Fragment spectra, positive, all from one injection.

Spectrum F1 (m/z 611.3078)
25-100% at m/z 611.3089 [C29H48NaO12+ precursor].
5-25% at m/z 211.0957 262.1207 267.1581 337.1057 423.2031 424.2111 437.2177 609.3308.
0-5% at m/z 125.0956 149.0615 [C9H9O2+] 217.0506 [C12H9O4+] 227.1311 365.1377 385.1887 [C19H29O8+] 438.2205 451.2256 608.3120.
ID: Best ion formula, uncertain: C29H48NaO12+. RT 5.7 min.

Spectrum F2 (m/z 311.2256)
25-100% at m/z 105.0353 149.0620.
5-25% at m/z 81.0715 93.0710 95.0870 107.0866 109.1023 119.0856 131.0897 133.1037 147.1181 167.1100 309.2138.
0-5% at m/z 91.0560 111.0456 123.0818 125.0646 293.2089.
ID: The ion is C18H31O4+. Some main peaks are unassigned, so the spectrum may be mixed. RT 5.5 min.

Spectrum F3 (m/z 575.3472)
25-100% at m/z 125.0977 [C8H13O+] 171.1036 [C9H15O3+] 189.1144 [C9H17O4+] 227.1309 [C12H19O4+] 245.1405 [C12H21O5+] 261.1130 [C15H17O4+] 337.1076 369.2297 [C20H33O6+] 387.2411 [C20H35O7+].
5-25% at m/z 97.1036 228.1345 338.1114 365.1390 388.2462 397.2238 [C21H33O7+] 415.2355 [C21H35O8+] 539.3210 [C29H47O9+] 557.3337 [C29H49O10+].
ID: Best ion formula, uncertain: C29H51O11+. RT 5.7 min.

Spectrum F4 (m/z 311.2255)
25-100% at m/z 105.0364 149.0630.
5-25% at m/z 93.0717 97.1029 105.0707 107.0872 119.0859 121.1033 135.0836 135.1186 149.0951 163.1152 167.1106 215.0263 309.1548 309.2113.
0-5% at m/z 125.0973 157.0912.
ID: The ion is C18H31O4+. A better scan would help confirm this. Some main peaks are unassigned, so the spectrum may be mixed. RT 5.3 min.

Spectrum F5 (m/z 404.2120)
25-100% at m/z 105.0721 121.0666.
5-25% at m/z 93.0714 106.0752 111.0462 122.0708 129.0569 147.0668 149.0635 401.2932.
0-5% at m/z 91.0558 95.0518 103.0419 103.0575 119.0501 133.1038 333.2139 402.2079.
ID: Fragments with one fitting formula: 111.0462 C6H7O2+, 93.0714 C7H9+. No formula scored well. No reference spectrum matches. RT 5.3 min.

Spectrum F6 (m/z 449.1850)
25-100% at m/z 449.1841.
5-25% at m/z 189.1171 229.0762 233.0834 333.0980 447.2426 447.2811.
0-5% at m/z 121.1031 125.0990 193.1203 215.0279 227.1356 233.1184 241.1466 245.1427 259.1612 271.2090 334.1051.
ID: Fragments with one fitting formula: 121.1031 C9H13+. No formula scored well. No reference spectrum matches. RT 5.1 min.

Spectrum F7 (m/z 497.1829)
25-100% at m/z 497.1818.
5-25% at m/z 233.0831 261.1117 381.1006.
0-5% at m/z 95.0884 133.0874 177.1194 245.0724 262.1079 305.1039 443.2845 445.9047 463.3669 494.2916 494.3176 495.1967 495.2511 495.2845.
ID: The ion is C25H30NaO9+. A better scan would help confirm this. RT 5.6 min.

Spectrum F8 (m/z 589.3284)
25-100% at m/z 125.0979 [C8H13O+] 189.1152 213.1146 [C11H17O4+] 227.1309 [C12H19O4+] 383.2105 [C20H31O7+] 397.2288 401.2198 [C20H33O8+] 415.2360 [C21H35O8+].
5-25% at m/z 153.0940 157.0877 [C8H13O3+] 171.1047 175.1003 228.1346 245.1433 365.1995 [C20H29O6+] 384.2135 553.3043 [C29H45O10+] 571.3124 [C29H47O11+].
ID: Best ion formula, uncertain: C29H49O12+. Another ion of the same compound would help confirm this. RT 5.6 min.

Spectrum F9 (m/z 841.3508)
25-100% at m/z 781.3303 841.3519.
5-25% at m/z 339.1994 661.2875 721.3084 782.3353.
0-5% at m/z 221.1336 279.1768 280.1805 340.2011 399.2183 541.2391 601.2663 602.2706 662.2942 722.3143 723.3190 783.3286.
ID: Losses from the precursor: C2H4O2 to 781.3303, C6H12O6 to 661.2875. No formula scored well. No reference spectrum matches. RT 5.7 min.

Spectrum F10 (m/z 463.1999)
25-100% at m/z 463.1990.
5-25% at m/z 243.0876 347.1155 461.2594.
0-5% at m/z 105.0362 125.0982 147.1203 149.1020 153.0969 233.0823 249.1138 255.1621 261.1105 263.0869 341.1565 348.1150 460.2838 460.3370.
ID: Best ion formula, uncertain: C22H32NaO9+. A better scan would help confirm this. RT 5.4 min.

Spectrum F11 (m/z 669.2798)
25-100% at m/z 549.2364 609.2589 669.2797 [C30H46NaO15+ precursor].
5-25% at m/z 169.1042 227.1466 287.1669 [C18H23O3+] 337.1083 353.1042 369.1728 [C15H29O10+] 409.1682 429.1928 489.2154 550.2411 610.2632.
0-5% at m/z 309.1479 490.2176 609.1929 611.2689.
ID: Best ion formula, uncertain: C30H46NaO15+. RT 5.3 min.

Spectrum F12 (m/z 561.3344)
25-100% at m/z 125.0981 [C8H13O+] 157.0882 171.1039 [C9H15O3+] 175.0993 189.1158 213.1147 [C11H17O4+] 227.1308 [C12H19O4+] 231.1243 [C11H19O5+] 245.1414 [C12H21O5+] 355.2163 [C19H31O6+] 369.2271 [C20H33O6+] 371.2166 373.2228 [C19H33O7+] 387.2425 [C20H35O7+] 401.2204 [C20H33O8+] 525.3103 [C28H45O9+] 543.3234 [C28H47O10+] 559.3245.
ID: Best ion formula, uncertain: C28H49O11+. RT 5.5 min.

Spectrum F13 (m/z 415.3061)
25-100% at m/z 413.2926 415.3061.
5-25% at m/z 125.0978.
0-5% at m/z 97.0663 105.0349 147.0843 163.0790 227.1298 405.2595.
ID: Ranked ion formulas (unconfirmed): C23H43O6+ (70% of fragment height). Top candidate: [M+H]+ of C23H42O6. If C23H43O6+: fragments: 227.1298 C12H19O4+, 125.0978 C8H13O+, 105.0349 C7H5O+, 97.0663 C6H9O+. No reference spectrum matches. RT 5.7 min.

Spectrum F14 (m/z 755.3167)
25-100% at m/z 695.2953 755.3171 [C34H52NaO17+ precursor].
5-25% at m/z 253.1623 [C11H25O6+] 313.1837 575.2538 635.2725 636.2787 696.2968.
0-5% at m/z 195.1203 254.1655 314.1894 373.2003 395.1844 455.2108 515.2321 576.2596 697.3054 753.4934.
ID: Best ion formula, uncertain: C34H52NaO17+. RT 5.5 min.

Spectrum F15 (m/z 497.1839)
25-100% at m/z 261.1133 497.1825 [C25H30NaO9+ precursor].
5-25% at m/z 129.0547 [C6H9O3+] 133.0896 149.0631 277.0710 283.1763 463.3728 495.1940 495.3051.
0-5% at m/z 107.0874 [C8H11+] 163.0796 165.0938 223.1353 [C13H19O3+] 233.0747 285.0670 291.2022.
ID: C25H30NaO9+; most likely C25H30O9 as [M+Na]+. No structure assigned. Class: Benzene and substituted derivatives. A better scan would help confirm this. RT 5.6 min.

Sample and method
Species: Homo sapiens
Acquired on: maXis
Preparation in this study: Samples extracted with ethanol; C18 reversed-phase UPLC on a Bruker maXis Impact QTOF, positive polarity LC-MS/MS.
Method: C18 RP-UPLC maXis Impact positive mode
Material: skin swab
Clinical group: healthy late preterm infant
Repository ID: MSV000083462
